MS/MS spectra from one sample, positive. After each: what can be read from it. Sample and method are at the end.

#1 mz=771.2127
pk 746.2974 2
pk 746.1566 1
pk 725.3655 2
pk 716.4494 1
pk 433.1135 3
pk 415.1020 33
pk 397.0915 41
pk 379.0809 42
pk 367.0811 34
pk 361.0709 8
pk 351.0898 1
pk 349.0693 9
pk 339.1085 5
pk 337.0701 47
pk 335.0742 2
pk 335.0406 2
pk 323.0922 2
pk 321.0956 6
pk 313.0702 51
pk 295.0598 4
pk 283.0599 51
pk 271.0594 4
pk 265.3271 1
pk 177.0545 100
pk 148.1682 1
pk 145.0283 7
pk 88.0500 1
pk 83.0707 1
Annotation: Composition C37H39O18+; not identified further. Class: Flavonoids. A better scan would help confirm this. RT 4.5 min.
Assigned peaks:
m/z 145.0283 C9H5O2+
m/z 177.0545 C10H9O3+
m/z 283.0599 C16H11O5+
m/z 295.0598 C17H11O5+
m/z 313.0702 C17H13O6+
m/z 337.0701 C19H13O6+
m/z 339.1085 C16H19O8+
m/z 361.0709 C21H13O6+
m/z 367.0811 C20H15O7+
m/z 379.0809 C21H15O7+
m/z 397.0915 C21H17O8+
m/z 415.1020 C21H19O9+

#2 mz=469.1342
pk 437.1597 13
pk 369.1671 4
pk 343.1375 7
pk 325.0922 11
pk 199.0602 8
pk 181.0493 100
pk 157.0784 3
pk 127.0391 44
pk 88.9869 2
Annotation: Tentatively COc1cc(C(=O)OCC2OC(Oc3cc(O)cc(O)c3)C(O)C(O)C2O)cc(OC)c1O or a related isomer (C21H24O12, [M+H]+). Class: Tannins. RT 4.5 min.
Assigned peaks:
m/z 181.0493 C9H9O4+
m/z 199.0602 C9H11O5+
m/z 325.0922 C15H17O8+
Possible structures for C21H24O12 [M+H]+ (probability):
COc1cc(C(=O)OCC2OC(Oc3cc(O)cc(O)c3)C(O)C(O)C2O)cc(OC)c1O 0.20
COc1cc(C(=O)OCC2OC(Oc3c(C)occc3=O)C(O)C(O)C2O)cc(OC)c1O (in silico) 0.04
other 0.76

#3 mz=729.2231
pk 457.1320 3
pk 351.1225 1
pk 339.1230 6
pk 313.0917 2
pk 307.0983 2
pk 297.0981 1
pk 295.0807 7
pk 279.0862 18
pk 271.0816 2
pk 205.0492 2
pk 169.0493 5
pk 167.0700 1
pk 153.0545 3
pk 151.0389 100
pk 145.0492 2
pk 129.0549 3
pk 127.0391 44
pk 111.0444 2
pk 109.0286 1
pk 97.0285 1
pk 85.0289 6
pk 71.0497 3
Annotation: C32H41O19+; most likely C32H40O19 as [M+H]+. No structure assigned. Class: Tannins. RT 4.5 min.
Assigned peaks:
m/z 85.0289 C4H5O2+
m/z 151.0389 C8H7O3+
m/z 169.0493 C8H9O4+
m/z 279.0862 C14H15O6+
m/z 295.0807 C14H15O7+
m/z 339.1230 C20H19O5+

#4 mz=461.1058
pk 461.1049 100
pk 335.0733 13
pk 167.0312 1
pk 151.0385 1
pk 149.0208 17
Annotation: Best ion formula, uncertain: C20H22NaO11+. RT 4.6 min.
Assigned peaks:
m/z 149.0208 C6H6NaO3+
m/z 335.0733 C14H16NaO8+
m/z 461.1049 precursor

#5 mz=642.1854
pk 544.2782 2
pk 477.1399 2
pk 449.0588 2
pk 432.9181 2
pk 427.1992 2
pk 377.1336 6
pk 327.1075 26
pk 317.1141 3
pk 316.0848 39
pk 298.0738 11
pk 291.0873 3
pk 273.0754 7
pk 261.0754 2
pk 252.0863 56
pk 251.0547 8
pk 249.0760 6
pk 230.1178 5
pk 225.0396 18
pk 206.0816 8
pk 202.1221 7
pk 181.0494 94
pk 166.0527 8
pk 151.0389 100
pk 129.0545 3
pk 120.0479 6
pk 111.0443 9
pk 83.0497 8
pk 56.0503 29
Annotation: By mass alone: 111.0443 C6H7O2+, 83.0497 C5H7O+. RT 4.6 min.

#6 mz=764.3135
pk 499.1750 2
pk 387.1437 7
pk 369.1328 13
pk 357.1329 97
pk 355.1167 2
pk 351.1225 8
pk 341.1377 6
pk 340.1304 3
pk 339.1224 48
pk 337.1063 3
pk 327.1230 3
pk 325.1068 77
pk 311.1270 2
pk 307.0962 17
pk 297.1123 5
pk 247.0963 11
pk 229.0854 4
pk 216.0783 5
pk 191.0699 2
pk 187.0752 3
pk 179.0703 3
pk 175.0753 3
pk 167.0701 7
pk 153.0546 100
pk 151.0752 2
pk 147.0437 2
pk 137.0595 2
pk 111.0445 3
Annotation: Tentatively COc1cc(C(O)C(CO)Oc2c(OC)cc(C3Oc4c(OC)cc(C=CCO)cc4C3COC3OC(CO)C(O)C(O)C3O)cc2OC)ccc1O or a related isomer (C37H46O16, [M+NH4]+). Class: 2-arylbenzofuran flavonoids. RT 4.7 min.
Assigned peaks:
m/z 153.0546 C8H9O3+
m/z 167.0701 C9H11O3+
m/z 247.0963 C14H15O4+
m/z 297.1123 C18H17O4+
m/z 307.0962 C19H15O4+
m/z 325.1068 C19H17O5+
m/z 339.1224 C20H19O5+
m/z 341.1377 C20H21O5+
m/z 351.1225 C21H19O5+
m/z 357.1329 C20H21O6+
m/z 369.1328 C21H21O6+
m/z 387.1437 C21H23O7+
Possible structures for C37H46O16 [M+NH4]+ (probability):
COc1cc(C(O)C(CO)Oc2c(OC)cc(C3Oc4c(OC)cc(C=CCO)cc4C3COC3OC(CO)C(O)C(O)C3O)cc2OC)ccc1O 0.13
COc1cc(C(O)C(CO)Oc2c(OC)cc(C3Oc4c(OC)cc(C=CCO)cc4C3CO)cc2OC)ccc1OC1OC(CO)C(O)C(O)C1O (in silico) 0.03
other 0.84

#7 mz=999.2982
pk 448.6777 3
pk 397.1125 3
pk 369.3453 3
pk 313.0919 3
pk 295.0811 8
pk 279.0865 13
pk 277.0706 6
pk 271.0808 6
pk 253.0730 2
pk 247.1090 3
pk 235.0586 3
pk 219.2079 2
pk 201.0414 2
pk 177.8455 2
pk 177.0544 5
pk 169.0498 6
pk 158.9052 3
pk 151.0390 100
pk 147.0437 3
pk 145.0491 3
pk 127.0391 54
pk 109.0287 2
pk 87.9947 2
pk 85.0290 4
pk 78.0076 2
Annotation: By mass alone: 169.0498 C8H9O4+. RT 4.7 min.

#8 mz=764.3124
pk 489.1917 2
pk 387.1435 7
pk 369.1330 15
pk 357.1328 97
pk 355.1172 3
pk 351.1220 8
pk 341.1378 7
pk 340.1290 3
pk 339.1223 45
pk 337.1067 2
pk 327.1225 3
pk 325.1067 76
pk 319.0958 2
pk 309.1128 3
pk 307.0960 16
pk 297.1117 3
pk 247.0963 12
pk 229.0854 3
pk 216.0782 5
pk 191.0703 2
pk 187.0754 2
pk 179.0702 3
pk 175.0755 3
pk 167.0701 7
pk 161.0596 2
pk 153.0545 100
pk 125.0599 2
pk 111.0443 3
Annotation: Tentatively COc1cc(C(O)C(CO)Oc2c(OC)cc(C3Oc4c(OC)cc(C=CCO)cc4C3COC3OC(CO)C(O)C(O)C3O)cc2OC)ccc1O or a related isomer (C37H46O16, [M+NH4]+). Class: 2-arylbenzofuran flavonoids. RT 4.7 min.
Assigned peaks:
m/z 153.0545 C8H9O3+
m/z 167.0701 C9H11O3+
m/z 247.0963 C14H15O4+
m/z 307.0960 C19H15O4+
m/z 325.1067 C19H17O5+
m/z 339.1223 C20H19O5+
m/z 341.1378 C20H21O5+
m/z 351.1220 C21H19O5+
m/z 357.1328 C20H21O6+
m/z 369.1330 C21H21O6+
m/z 387.1435 C21H23O7+
Possible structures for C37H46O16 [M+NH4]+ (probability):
COc1cc(C(O)C(CO)Oc2c(OC)cc(C3Oc4c(OC)cc(C=CCO)cc4C3COC3OC(CO)C(O)C(O)C3O)cc2OC)ccc1O 0.13
COc1cc(C(O)C(CO)Oc2c(OC)cc(C3Oc4c(OC)cc(C=CCO)cc4C3CO)cc2OC)ccc1OC1OC(CO)C(O)C(O)C1O (in silico) 0.03
other 0.84

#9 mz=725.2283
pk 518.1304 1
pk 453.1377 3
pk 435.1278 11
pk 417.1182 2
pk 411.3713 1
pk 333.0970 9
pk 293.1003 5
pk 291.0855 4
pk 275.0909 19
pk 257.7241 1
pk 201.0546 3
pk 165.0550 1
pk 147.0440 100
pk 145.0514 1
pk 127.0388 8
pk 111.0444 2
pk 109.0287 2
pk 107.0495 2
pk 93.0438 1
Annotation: C33H41O18+; most likely C33H40O18 as [M+H]+. No structure assigned. RT 4.7 min.
Assigned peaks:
m/z 147.0440 C9H7O2+
m/z 275.0909 C15H15O5+
m/z 333.0970 C17H17O7+
m/z 435.1278 C21H23O10+

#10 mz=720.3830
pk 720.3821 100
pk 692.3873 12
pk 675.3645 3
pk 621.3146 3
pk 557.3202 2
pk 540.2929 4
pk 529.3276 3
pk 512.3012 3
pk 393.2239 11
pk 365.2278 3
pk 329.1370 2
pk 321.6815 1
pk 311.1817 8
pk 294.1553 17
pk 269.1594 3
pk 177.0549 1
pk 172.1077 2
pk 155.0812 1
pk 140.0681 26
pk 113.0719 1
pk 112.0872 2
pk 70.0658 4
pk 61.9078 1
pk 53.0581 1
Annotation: Best ion formula, uncertain: C36H50N9O7+. RT 4.7 min.
Assigned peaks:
m/z 70.0658 C4H8N+
m/z 112.0872 C5H10N3+
m/z 113.0719 C5H9N2O+
m/z 155.0812 C7H11N2O2+
m/z 172.1077 C7H14N3O2+
m/z 177.0549 C10H9O3+
m/z 269.1594 C11H25O7+
m/z 365.2278 C16H33N2O7+
m/z 393.2239 C18H29N6O4+
m/z 540.2929 C27H38N7O5+
m/z 557.3202 C27H41N8O5+
m/z 621.3146 C31H41N8O6+ (C5H9NO lost)
m/z 692.3873 C35H50N9O6+ (CO lost)
m/z 720.3821 precursor

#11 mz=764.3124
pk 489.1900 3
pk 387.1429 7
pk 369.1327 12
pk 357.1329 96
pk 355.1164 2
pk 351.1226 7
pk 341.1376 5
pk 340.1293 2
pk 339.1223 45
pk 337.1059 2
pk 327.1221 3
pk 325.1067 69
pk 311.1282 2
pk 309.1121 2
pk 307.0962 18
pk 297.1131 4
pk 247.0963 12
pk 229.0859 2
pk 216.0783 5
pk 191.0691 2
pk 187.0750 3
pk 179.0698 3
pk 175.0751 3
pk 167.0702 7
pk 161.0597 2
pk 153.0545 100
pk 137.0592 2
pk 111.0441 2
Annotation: Tentatively COc1cc(C(O)C(CO)Oc2c(OC)cc(C3Oc4c(OC)cc(C=CCO)cc4C3COC3OC(CO)C(O)C(O)C3O)cc2OC)ccc1O or a related isomer (C37H46O16, [M+NH4]+). Class: 2-arylbenzofuran flavonoids. RT 4.7 min.
Assigned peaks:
m/z 153.0545 C8H9O3+
m/z 167.0702 C9H11O3+
m/z 247.0963 C14H15O4+
m/z 297.1131 C18H17O4+
m/z 307.0962 C19H15O4+
m/z 325.1067 C19H17O5+
m/z 339.1223 C20H19O5+
m/z 341.1376 C20H21O5+
m/z 351.1226 C21H19O5+
m/z 357.1329 C20H21O6+
m/z 369.1327 C21H21O6+
m/z 387.1429 C21H23O7+
Possible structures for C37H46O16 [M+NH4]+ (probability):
COc1cc(C(O)C(CO)Oc2c(OC)cc(C3Oc4c(OC)cc(C=CCO)cc4C3COC3OC(CO)C(O)C(O)C3O)cc2OC)ccc1O 0.13
COc1cc(C(O)C(CO)Oc2c(OC)cc(C3Oc4c(OC)cc(C=CCO)cc4C3CO)cc2OC)ccc1OC1OC(CO)C(O)C(O)C1O (in silico) 0.03
other 0.84

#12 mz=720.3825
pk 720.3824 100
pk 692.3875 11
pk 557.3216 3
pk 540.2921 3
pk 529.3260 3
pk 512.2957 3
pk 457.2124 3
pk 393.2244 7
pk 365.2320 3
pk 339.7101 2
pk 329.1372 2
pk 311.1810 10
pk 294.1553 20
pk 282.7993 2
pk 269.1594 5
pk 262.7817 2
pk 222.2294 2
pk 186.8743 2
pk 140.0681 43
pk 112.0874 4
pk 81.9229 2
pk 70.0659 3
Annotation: Best ion formula, uncertain: C36H50N9O7+. RT 4.7 min.
Assigned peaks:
m/z 70.0659 C4H8N+
m/z 112.0874 C5H10N3+
m/z 269.1594 C11H25O7+
m/z 311.1810 C12H27N2O7+
m/z 365.2320 C21H33O5+
m/z 393.2244 C18H29N6O4+
m/z 457.2124 C28H29N2O4+
m/z 540.2921 C27H38N7O5+
m/z 557.3216 C31H45N2O7+
m/z 692.3875 C35H50N9O6+ (CO lost)
m/z 720.3824 precursor

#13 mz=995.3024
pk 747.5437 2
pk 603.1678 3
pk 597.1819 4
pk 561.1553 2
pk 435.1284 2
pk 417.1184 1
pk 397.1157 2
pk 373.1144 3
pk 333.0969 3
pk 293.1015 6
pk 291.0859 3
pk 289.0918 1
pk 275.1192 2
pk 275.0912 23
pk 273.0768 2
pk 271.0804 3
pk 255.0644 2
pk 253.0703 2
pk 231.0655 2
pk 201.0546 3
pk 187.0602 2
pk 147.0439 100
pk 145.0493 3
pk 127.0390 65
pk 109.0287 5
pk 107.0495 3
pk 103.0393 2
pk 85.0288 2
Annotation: Best ion formula, uncertain: C45H55O25+. This ion alone may not settle the call. RT 4.7 min.
Assigned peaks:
m/z 109.0287 C6H5O2+
m/z 147.0439 C9H7O2+
m/z 275.0912 C15H15O5+
m/z 293.1015 C15H17O6+

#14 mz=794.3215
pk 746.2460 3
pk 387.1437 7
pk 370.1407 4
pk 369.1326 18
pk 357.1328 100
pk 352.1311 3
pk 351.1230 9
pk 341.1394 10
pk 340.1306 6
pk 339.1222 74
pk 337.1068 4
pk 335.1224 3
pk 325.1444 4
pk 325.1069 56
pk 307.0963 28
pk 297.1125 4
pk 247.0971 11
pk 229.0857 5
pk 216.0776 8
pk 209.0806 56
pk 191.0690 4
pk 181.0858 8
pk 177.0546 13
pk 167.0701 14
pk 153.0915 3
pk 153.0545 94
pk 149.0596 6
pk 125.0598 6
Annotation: Tentatively COc1cc(C(O)C(CO)Oc2c(OC)cc(C3OC(c4cc(OC)c(O)c(OC)c4)C4COCC34)cc2OC)ccc1OC1OC(CO)C(O)C(O)C1O or a related isomer (C38H48O17, [M+NH4]+). Class: Lignan glycosides. RT 4.7 min.
Assigned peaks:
m/z 125.0598 C7H9O2+
m/z 149.0596 C9H9O2+
m/z 153.0545 C8H9O3+
m/z 167.0701 C9H11O3+
m/z 177.0546 C10H9O3+
m/z 181.0858 C10H13O3+
m/z 209.0806 C11H13O4+
m/z 229.0857 C14H13O3+
m/z 247.0971 C14H15O4+
m/z 297.1125 C18H17O4+
m/z 307.0963 C19H15O4+
m/z 325.1069 C19H17O5+
m/z 325.1444 C20H21O4+
m/z 339.1222 C20H19O5+
m/z 341.1394 C20H21O5+
m/z 351.1230 C21H19O5+
m/z 357.1328 C20H21O6+
m/z 369.1326 C21H21O6+
m/z 387.1437 C21H23O7+

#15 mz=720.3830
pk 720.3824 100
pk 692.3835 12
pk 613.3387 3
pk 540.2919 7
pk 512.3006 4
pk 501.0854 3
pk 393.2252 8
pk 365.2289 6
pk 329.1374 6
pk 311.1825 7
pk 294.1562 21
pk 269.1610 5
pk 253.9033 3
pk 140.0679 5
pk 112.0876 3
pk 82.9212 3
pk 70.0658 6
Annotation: Best ion formula, uncertain: C36H50N9O7+. RT 4.7 min.
Assigned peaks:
m/z 70.0658 C4H8N+
m/z 112.0876 C5H10N3+
m/z 269.1610 C12H21N4O3+
m/z 294.1562 C13H20N5O3+
m/z 311.1825 C13H23N6O3+
m/z 393.2252 C18H29N6O4+
m/z 540.2919 C27H38N7O5+
m/z 613.3387 C34H43N7O4+•
m/z 720.3824 precursor

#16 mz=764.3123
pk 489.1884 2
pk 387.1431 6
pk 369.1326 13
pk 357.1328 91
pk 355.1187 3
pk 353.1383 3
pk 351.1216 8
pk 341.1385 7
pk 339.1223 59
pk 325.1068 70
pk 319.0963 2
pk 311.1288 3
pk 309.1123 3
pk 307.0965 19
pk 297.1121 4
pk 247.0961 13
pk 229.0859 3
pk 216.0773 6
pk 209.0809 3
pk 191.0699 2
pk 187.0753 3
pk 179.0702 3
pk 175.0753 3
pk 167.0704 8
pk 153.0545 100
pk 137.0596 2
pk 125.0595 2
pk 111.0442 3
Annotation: Tentatively COc1cc(C(O)C(CO)Oc2c(OC)cc(C3Oc4c(OC)cc(C=CCO)cc4C3COC3OC(CO)C(O)C(O)C3O)cc2OC)ccc1O or a related isomer (C37H46O16, [M+NH4]+). Class: 2-arylbenzofuran flavonoids. RT 4.7 min.
Assigned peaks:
m/z 153.0545 C8H9O3+
m/z 167.0704 C9H11O3+
m/z 247.0961 C14H15O4+
m/z 297.1121 C18H17O4+
m/z 307.0965 C19H15O4+
m/z 325.1068 C19H17O5+
m/z 339.1223 C20H19O5+
m/z 341.1385 C20H21O5+
m/z 351.1216 C21H19O5+
m/z 357.1328 C20H21O6+
m/z 369.1326 C21H21O6+
m/z 387.1431 C21H23O7+
Possible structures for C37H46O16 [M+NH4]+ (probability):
COc1cc(C(O)C(CO)Oc2c(OC)cc(C3Oc4c(OC)cc(C=CCO)cc4C3COC3OC(CO)C(O)C(O)C3O)cc2OC)ccc1O 0.13
COc1cc(C(O)C(CO)Oc2c(OC)cc(C3Oc4c(OC)cc(C=CCO)cc4C3CO)cc2OC)ccc1OC1OC(CO)C(O)C(O)C1O (in silico) 0.03
other 0.84

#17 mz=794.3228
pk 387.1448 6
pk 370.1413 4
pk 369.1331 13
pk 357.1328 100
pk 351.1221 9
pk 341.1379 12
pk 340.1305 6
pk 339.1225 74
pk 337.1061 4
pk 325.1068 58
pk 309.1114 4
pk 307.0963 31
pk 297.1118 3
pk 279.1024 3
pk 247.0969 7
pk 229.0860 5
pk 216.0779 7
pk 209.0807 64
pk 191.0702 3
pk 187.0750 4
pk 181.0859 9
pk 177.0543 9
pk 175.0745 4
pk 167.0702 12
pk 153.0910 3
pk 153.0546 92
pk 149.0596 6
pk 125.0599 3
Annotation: Tentatively COc1cc(C(O)C(CO)Oc2c(OC)cc(C3OC(c4cc(OC)c(O)c(OC)c4)C4COCC34)cc2OC)ccc1OC1OC(CO)C(O)C(O)C1O or a related isomer (C38H48O17, [M+NH4]+). Class: Lignan glycosides. RT 4.7 min.
Assigned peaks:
m/z 149.0596 C9H9O2+
m/z 153.0546 C8H9O3+
m/z 167.0702 C9H11O3+
m/z 175.0745 C11H11O2+
m/z 177.0543 C10H9O3+
m/z 181.0859 C10H13O3+
m/z 209.0807 C11H13O4+
m/z 229.0860 C14H13O3+
m/z 247.0969 C14H15O4+
m/z 307.0963 C19H15O4+
m/z 325.1068 C19H17O5+
m/z 339.1225 C20H19O5+
m/z 341.1379 C20H21O5+
m/z 351.1221 C21H19O5+
m/z 357.1328 C20H21O6+
m/z 369.1331 C21H21O6+
m/z 387.1448 C21H23O7+

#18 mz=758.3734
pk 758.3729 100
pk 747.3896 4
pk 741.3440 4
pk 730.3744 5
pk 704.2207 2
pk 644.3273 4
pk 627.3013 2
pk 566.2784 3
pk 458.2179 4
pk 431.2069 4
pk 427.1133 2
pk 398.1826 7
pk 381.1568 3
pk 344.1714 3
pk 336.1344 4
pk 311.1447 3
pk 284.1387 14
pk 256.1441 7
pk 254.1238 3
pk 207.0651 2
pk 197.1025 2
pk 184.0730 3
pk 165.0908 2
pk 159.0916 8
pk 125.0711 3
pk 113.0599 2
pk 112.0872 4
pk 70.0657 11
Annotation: By mass alone: 159.0916 C10H11N2+, 125.0711 C6H9N2O+, 113.0599 C6H9O2+, 112.0872 C5H10N3+. RT 4.7 min.

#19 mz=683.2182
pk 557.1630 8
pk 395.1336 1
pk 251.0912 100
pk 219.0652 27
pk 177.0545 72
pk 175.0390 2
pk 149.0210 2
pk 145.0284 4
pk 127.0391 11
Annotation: C31H39O17+; most likely C31H38O17 as [M+H]+. No structure assigned. A better scan would help confirm this. RT 4.8 min.
Assigned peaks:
m/z 177.0545 C10H9O3+
m/z 219.0652 C12H11O4+
m/z 251.0912 C13H15O5+

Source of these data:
Organism or sample type: Saponaria officinalis
Acquired on: Orbitrap Fusion
Material: leaf
Setting: botanical garden, adult live plants
Study: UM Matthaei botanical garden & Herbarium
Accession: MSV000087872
